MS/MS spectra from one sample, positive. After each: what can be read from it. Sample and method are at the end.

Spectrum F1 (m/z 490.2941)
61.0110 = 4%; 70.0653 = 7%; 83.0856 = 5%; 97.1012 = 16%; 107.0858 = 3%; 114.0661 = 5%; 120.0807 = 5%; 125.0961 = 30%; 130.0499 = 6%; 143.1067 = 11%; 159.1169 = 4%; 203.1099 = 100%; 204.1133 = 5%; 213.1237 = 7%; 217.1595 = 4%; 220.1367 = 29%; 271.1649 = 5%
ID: Small ions: 143.1067 C8H15O2+, 130.0499 C5H8NO3+, 125.0961 C8H13O+, 120.0807 C8H10N+, 114.0661 C4H8N3O+, 97.1012 C7H13+, 70.0653 C4H8N+. Candidate ion formulas, none certain: C23H44N3O6S+ 0.46. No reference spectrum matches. Observed at 196 s.

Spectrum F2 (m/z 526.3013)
86.0601 = 100% "C4H8NO+"; 133.1012 = 17% "C10H13+"; 141.0182 = 20% "C6H5O4+"; 145.1010 = 25% "C11H13+"; 159.1169 = 24% "C12H15+"; 171.1168 = 22% "C13H15+"; 185.1323 = 19% "C14H17+"; 197.1323 = 21% "C15H17+"; 223.1486 = 18% "C17H19+"; 227.1798 = 19% "C17H23+"; 255.2111 = 20% "C19H27+"; 279.2108 = 65% "C21H27+"; 296.2367 = 38% "C21H30N+"; 297.2195 = 40%; 314.2471 = 90% "C21H32NO+"; 332.2582 = 82% "C21H34NO2+"; 350.2690 = 41% "C21H36NO3+"; 526.2958 = 24% "precursor"
ID: C27H44NO9+; most likely C27H43NO9 as [M+H]+. No structure assigned. Class: Steroids and steroid derivatives. Observed at 197 s.

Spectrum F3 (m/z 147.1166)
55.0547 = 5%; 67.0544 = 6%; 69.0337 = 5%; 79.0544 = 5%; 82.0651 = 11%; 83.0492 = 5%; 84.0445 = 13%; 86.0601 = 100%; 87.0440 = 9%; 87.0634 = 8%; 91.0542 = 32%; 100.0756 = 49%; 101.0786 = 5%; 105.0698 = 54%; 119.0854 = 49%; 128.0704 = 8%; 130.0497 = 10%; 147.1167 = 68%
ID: The ion is C11H15+. Possibly formed in the source. Observed at 202 s.

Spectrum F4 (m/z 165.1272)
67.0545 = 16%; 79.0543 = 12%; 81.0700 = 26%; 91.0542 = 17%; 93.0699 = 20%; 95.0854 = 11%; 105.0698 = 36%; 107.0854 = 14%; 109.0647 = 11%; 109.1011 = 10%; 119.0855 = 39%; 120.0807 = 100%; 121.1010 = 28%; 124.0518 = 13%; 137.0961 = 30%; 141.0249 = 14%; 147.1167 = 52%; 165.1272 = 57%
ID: Neutral losses: H2O to 147.1167, C2H4 to 137.0961, C2H6O to 119.0855, C4H8 to 109.0647. Small ions: 147.1167 C11H15+, 137.0961 C9H13O+, 121.1010 C9H13+, 120.0807 C8H10N+, 119.0855 C9H11+, 109.1011 C8H13+, 109.0647 C7H9O+, 107.0854 C8H11+, 105.0698 C8H9+, 95.0854 C7H11+, 93.0699 C7H9+, 91.0542 C7H7+, 81.0700 C6H9+, 79.0543 C6H7+, 67.0545 C5H7+. Formula: undetermined. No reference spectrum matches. Observed at 202 s.

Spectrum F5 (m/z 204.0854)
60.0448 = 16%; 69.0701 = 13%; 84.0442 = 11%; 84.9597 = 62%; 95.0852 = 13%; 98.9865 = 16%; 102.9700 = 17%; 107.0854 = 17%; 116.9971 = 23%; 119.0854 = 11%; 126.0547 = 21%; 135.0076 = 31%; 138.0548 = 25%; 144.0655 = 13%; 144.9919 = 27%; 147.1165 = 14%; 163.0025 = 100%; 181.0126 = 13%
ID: Best ion formula, uncertain: C8H14NO5+. Some main peaks are unassigned, so the spectrum may be mixed. Observed at 211 s.

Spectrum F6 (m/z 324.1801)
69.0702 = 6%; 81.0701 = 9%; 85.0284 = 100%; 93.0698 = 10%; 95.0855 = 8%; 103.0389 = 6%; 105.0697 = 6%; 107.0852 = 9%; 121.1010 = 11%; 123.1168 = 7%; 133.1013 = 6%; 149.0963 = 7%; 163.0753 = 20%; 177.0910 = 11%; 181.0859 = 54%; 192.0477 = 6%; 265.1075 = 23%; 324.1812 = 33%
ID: Neutral losses: C3H9N to 265.1075, C8H13NO5 to 121.1010. Candidate ion formulas, none certain: C17H26NO5+ 0.82. Assuming C17H26NO5+: fragments: 265.1075 C14H17O5+, 181.0859 C10H13O3+, 177.0910 C11H13O2+, 163.0753 C10H11O2+, 149.0963 C10H13O+, 133.1013 C10H13+, 123.1168 C9H15+, 121.1010 C9H13+, 107.0852 C8H11+, 105.0697 C8H9+, 103.0389 C4H7O3+, 95.0855 C7H11+, 93.0698 C7H9+, 85.0284 C4H5O2+, 81.0701 C6H9+, 69.0702 C5H9+. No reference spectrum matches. Observed at 233 s.

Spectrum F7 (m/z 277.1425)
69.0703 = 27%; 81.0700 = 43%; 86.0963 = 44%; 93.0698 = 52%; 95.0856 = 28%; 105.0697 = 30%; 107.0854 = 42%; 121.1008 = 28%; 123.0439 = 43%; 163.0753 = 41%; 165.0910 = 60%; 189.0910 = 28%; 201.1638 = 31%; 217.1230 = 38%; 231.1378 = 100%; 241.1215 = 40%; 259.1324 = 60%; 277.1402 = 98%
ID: Neutral losses: H2O to 259.1324, 2 H2O to 241.1215, CH2O2 to 231.1378. Small ions: 123.0439 C7H7O2+, 121.1008 C9H13+, 107.0854 C8H11+, 105.0697 C8H9+, 95.0856 C7H11+, 93.0698 C7H9+, 86.0963 C5H12N+, 81.0700 C6H9+, 69.0703 C5H9+. Formula: undetermined. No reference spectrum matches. Observed at 237 s.

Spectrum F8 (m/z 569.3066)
61.0401 = 12%; 81.0700 = 8% "C6H9+"; 133.1012 = 10% "C10H13+"; 135.1165 = 9% "C10H15+"; 147.1167 = 12% "C11H15+"; 157.1014 = 8% "C12H13+"; 159.1167 = 17% "C12H15+"; 161.1323 = 9% "C12H17+"; 187.1119 = 10% "C13H15O+"; 197.1329 = 9% "C15H17+"; 255.2102 = 12% "C19H27+"; 269.2242 = 9%; 273.2196 = 10% "C17H30NaO+"; 279.2101 = 46% "C21H27+"; 297.2205 = 59% "C21H29O+"; 315.2314 = 100% "C21H31O2+"; 316.2349 = 9%; 333.2419 = 57% "C21H33O3+"
ID: Tentatively Glu-C8:0, CCCCCCCC(=O)NC(CCC(=O)O)C(=O)O (C13H23NO5, [2M+Na]+). Another ion of the same compound would help confirm this. Observed at 241 s.

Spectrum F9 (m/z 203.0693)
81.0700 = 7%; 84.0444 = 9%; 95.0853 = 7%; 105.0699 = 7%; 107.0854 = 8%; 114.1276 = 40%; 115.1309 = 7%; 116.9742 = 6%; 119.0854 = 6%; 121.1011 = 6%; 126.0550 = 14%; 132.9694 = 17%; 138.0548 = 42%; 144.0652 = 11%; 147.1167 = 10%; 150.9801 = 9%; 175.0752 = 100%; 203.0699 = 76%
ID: Best ion formula, uncertain: C12H11O3+. Observed at 244 s.

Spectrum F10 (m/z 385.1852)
60.0812 = 18%; 81.0700 = 26% "C6H9+"; 85.0285 = 100% "C4H5O2+"; 91.0543 = 17% "C7H7+"; 93.0698 = 19% "C7H9+"; 95.0854 = 26% "C7H11+"; 105.0698 = 13% "C8H9+"; 107.0855 = 16% "C8H11+"; 109.0649 = 12% "C7H9O+"; 109.1009 = 19% "C8H13+"; 114.0662 = 16%; 121.1009 = 21% "C9H13+"; 131.0854 = 12% "C10H11+"; 133.1011 = 53% "C10H13+"; 135.0801 = 14% "C9H11O+"; 147.1166 = 31% "C11H15+"; 173.1325 = 28% "C13H17+"; 191.1427 = 35% "C13H19O+"
ID: C19H29O8+; most likely C19H28O8 as [M+H]+. No structure assigned. Observed at 245 s.

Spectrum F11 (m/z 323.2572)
55.0547 = 12% "C4H7+"; 57.0704 = 13% "C4H9+"; 69.0701 = 29% "C5H9+"; 81.0700 = 35% "C6H9+"; 83.0856 = 48% "C6H11+"; 93.0698 = 16% "C7H9+"; 95.0855 = 39% "C7H11+"; 97.1011 = 17% "C7H13+"; 107.0855 = 24% "C8H11+"; 109.1012 = 29% "C8H13+"; 111.0440 = 100% "C6H7O2+"; 121.1011 = 22% "C9H13+"; 123.1167 = 23% "C9H15+"; 133.1012 = 13% "C10H13+"; 135.1167 = 18% "C10H15+"; 147.1166 = 13% "C11H15+"; 149.0234 = 55%; 167.1069 = 26% "C10H15O2+"
ID: C20H35O3+; most likely C20H34O3 as [M+H]+. No structure assigned. Observed at 263 s.

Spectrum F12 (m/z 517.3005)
69.0701 = 17% "C5H9+"; 81.0701 = 17% "C6H9+"; 83.0856 = 55% "C6H11+"; 95.0855 = 17% "C7H11+"; 97.1011 = 22% "C7H13+"; 109.1012 = 15% "C8H13+"; 111.0440 = 24% "C6H7O2+"; 114.0659 = 14%; 149.0233 = 100% "C8H5O3+"; 150.0265 = 16%; 157.1586 = 26% "C10H21O+"; 165.0910 = 51% "C10H13O2+"; 166.0944 = 30%; 167.0340 = 45% "C8H7O4+"; 167.0703 = 67% "C9H11O3+"; 281.1422 = 44%; 299.1516 = 36%; 305.2461 = 15% "C20H33O2+"
ID: Best ion formula, uncertain: C26H45O10+. Observed at 264 s.

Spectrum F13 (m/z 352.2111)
81.0698 = 23% "C6H9+"; 85.0284 = 100% "C4H5O2+"; 93.0697 = 15% "C7H9+"; 95.0855 = 25% "C7H11+"; 107.0855 = 18% "C8H11+"; 109.1013 = 16% "C8H13+"; 114.0659 = 8%; 121.1012 = 15% "C9H13+"; 130.0500 = 29% "C5H8NO3+"; 133.1012 = 15% "C10H13+"; 149.0957 = 17% "C10H13O+"; 187.1473 = 9% "C14H19+"; 191.1060 = 40% "C12H15O2+"; 197.1539 = 8% "C12H21O2+"; 205.1588 = 18% "C14H21O+"; 209.1172 = 16% "C12H17O3+"; 293.1368 = 38% "C16H21O5+ (C3H9N lost)"; 352.2122 = 26% "precursor"
ID: C19H30NO5+; most likely C19H29NO5 as [M+H]+. No structure assigned. Observed at 267 s.
Candidates for C19H29NO5 [M+H]+, with the chance of each: CCC=CCC1C(=O)C=CC1CC(=O)OC(CC(=O)[O-])C[N+](C)(C)C (in silico) 0.12; something else 0.88

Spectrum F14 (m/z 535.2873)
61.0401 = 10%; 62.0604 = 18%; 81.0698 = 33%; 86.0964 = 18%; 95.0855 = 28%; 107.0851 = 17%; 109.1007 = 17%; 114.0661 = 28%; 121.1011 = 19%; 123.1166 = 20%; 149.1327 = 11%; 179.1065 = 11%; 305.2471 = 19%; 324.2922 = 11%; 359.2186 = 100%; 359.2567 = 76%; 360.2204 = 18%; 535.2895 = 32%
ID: Neutral losses: C6H8O6 to 359.2567. Small ions: 149.1327 C11H17+, 123.1166 C9H15+, 121.1011 C9H13+, 114.0661 C4H8N3O+, 109.1007 C8H13+, 107.0851 C8H11+, 95.0855 C7H11+, 86.0964 C5H12N+, 81.0698 C6H9+, 62.0604 C2H8NO+. Candidate ion formulas, none certain: C25H39N6O7+ 0.10. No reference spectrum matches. Observed at 271 s.

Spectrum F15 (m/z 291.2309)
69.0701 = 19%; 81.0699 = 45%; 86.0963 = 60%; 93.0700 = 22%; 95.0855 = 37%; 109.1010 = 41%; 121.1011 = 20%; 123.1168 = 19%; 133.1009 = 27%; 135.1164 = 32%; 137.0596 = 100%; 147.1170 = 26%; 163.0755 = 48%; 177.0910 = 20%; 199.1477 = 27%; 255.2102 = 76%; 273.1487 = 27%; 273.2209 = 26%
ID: Neutral losses: H2O to 273.2209, 2 H2O to 255.2102. Small ions: 147.1170 C11H15+, 135.1164 C10H15+, 133.1009 C10H13+, 123.1168 C9H15+, 121.1011 C9H13+, 109.1010 C8H13+, 95.0855 C7H11+, 93.0700 C7H9+, 86.0963 C5H12N+, 81.0699 C6H9+, 69.0701 C5H9+. Formula: undetermined. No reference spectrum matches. Observed at 276 s.

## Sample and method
Organism: Homo sapiens
MS platform: Q Exactive
Preparation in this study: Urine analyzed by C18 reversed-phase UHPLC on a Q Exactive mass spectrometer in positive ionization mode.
Run details: clinical group: type 1 diabetes; method: C18 RP-UHPLC positive mode, Q Exactive; material: urine
Study: SEED Grants - - Urine
